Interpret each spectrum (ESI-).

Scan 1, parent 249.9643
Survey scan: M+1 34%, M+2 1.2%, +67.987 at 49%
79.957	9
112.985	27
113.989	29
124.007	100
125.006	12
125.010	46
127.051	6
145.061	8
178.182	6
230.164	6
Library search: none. Formula: undetermined. Eluted at 0.7 min. Collision energy 35.

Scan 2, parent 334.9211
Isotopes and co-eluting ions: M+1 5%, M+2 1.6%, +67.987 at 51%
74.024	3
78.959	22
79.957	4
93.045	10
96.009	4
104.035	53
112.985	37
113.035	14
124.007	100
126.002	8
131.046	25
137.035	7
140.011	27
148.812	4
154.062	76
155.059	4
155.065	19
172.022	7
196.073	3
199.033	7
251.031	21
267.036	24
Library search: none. Formula: undetermined. Eluted at 0.7 min. Collision energy 35.

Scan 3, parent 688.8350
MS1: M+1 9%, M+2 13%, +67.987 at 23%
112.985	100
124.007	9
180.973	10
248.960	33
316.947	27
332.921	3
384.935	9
Likely inorganic or metal-containing ion. Estimated probability 0.80. Eluted at 0.6 min. Collision energy 35.

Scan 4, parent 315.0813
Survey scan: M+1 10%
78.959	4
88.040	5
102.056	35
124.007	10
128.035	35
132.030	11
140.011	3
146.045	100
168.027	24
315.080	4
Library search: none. Formula: undetermined. Eluted at 0.8 min. Collision energy 35.

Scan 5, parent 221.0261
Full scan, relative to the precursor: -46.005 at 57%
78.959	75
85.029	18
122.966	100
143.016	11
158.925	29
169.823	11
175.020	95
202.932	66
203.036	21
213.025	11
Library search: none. Formula: undetermined. Neutral losses: CH2O2 to 175.020. Eluted at 0.8 min. Collision energy 35.

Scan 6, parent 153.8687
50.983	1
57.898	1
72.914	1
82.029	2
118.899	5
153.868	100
Likely inorganic or metal-containing ion. Estimated probability 0.65. Eluted at 1.7 min. Collision energy 35.

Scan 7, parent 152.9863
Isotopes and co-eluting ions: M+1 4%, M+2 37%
53.939	4
66.921	5
71.013	8	C3H3O2-
80.965	100	HO3S-
84.046	4
111.954	5
152.986	34	precursor
Ion C3H5O5S-, likely [M-H]- of C3H6O5S; structure open. Estimated probability 0.87. Eluted at 3.0 min. Collision energy 35.
Possible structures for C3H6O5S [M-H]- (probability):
3-Sulfopropanoic acid, O=C(O)CCS(=O)(=O)O, p=0.15
1,1-dihydroxyprop-2-ene-1-sulfonic acid, C=CC(O)(O)S(=O)(=O)O, p=0.07
3-sulfolactaldehyde, O=CC(O)CS(=O)(=O)O, p=0.04
not listed, p=0.74

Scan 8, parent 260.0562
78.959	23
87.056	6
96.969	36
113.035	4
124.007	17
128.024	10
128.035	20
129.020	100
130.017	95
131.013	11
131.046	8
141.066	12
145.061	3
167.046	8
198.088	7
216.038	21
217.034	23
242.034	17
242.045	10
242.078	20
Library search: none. Formula: undetermined. The spectrum may be mixed. Eluted at 0.8 min. Collision energy 35.

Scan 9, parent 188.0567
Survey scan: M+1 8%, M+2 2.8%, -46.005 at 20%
88.040	25	C3H6NO2-
100.076	17	C5H10NO-
102.056	66	C4H8NO2-
125.873	21
128.035	68	C5H6NO3-
130.051	15	C5H8NO3-
141.867	100
143.898	19
143.932	9
144.066	15	C6H10NO3-
146.045	10	C5H8NO4-
148.809	17
148.819	13
148.827	10
159.878	20
159.893	13
170.045	16	C7H8NO4-
188.056	14	precursor
Ion formula C7H10NO5-; adduct and structure open. Class: Carboxylic acids and derivatives. Estimated probability 1.00. Eluted at 2.4 min. Collision energy 35.

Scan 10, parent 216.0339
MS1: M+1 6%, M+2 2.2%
79.957	17
91.912	7
106.042	15	C7H6O-•
125.873	93
126.881	13
127.870	10
135.902	3
136.076	100	C8H10NO-
177.902	6
216.033	57	precursor
Ion C8H10NO4S-, likely [M-H]- of C8H11NO4S; structure open. This spectrum alone may not be enough to confirm it. Estimated probability 0.70. Eluted at 2.5 min. Collision energy 35.

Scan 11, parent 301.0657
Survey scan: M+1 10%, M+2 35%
88.040	26	C3H6NO2-
102.056	6	C4H8NO2-
115.003	9	C4H3O4-
124.007	4
128.035	6	C5H6NO3-
132.030	100	C4H6NO4-
146.045	17	C5H8NO4-
168.027	4
Ion C9H14N2NaO8-, likely [M-H+HCOONa]- of C8H14N2O6; structure open. Another ion of the same compound would help confirm this. Estimated probability 0.82. Eluted at 0.7 min. Collision energy 35.

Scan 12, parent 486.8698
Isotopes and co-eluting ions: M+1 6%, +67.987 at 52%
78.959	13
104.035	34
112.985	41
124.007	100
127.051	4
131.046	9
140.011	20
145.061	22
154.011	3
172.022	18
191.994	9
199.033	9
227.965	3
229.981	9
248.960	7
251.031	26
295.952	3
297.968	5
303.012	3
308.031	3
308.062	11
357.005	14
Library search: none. Formula: undetermined. Eluted at 0.7 min. Collision energy 35.

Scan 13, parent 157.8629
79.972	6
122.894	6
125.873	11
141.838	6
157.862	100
Likely inorganic or metal-containing ion. Estimated probability 0.65. Eluted at 1.7 min. Collision energy 35.

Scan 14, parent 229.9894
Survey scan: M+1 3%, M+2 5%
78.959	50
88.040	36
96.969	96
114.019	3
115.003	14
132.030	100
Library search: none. Formula candidates: C4H9NO6PS- (score 0.87, explains 90%). If right, neutral C4H10NO6PS, [M-H]-. If C4H9NO6PS-: peaks explained: 96.969 H2O4P-, 88.040 C3H6NO2-, 78.959 O3P-. Eluted at 0.9 min. Collision energy 35.

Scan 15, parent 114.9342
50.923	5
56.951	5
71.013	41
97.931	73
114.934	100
Likely inorganic or metal-containing ion. Estimated probability 0.65. The spectrum may be mixed. Eluted at 2.4 min. Collision energy 35.

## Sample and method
Organism or sample type: Homo sapiens
Instrument: Thermo Fusion Tribrid Orbitrap
Run details: material: colon biopsy; clinical group: ulcerative colitis; treatment: after FMT-AID; factor: Post-FMT; chromatography: Reversed phase; ACQUITY UPLC CSH C18 (100 x 1 mm, 1.7 um)
Title: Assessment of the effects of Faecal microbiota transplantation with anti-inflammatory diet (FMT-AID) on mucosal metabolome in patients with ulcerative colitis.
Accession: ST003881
